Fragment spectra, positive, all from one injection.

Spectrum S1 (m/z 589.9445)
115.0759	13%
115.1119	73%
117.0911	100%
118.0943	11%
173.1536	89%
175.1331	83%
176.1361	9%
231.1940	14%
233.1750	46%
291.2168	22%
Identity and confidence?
By mass alone: 115.0759 C6H11O2+. No confident formula. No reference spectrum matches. Observed at 8.9 min.

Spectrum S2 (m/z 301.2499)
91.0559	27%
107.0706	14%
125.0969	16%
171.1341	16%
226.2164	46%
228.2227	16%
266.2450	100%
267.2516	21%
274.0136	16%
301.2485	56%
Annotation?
Precursor loses C2H5NO2 to 226.2164. By mass alone: 125.0969 C8H13O+, 107.0706 C4H11O3+. No confident formula. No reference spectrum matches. Observed at 4.6 min.

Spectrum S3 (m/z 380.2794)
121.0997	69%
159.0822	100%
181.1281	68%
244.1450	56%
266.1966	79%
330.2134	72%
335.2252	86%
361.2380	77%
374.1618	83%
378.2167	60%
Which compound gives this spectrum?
No confident formula. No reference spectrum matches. Observed at 5.1 min.

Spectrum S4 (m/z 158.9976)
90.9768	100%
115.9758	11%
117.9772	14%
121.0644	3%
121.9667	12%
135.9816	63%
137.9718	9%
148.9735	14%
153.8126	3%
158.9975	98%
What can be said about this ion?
Likely inorganic or metal-containing ion. Observed at 9.9 min.

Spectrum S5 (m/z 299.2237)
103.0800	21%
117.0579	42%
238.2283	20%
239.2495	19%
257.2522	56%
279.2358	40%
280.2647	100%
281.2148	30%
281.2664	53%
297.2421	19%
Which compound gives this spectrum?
Tentative composition C17H31O4+. A better scan would help confirm this. Much of the strong signal is not assigned to this ion. Observed at 5.3 min.

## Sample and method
Sample origin: Homo sapiens
MS platform: maXis
Preparation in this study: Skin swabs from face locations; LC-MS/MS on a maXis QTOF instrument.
This injection: treatment: Colgate facial cleanser; time: day 14, 88 hours after use; material: facial skin swab
Study: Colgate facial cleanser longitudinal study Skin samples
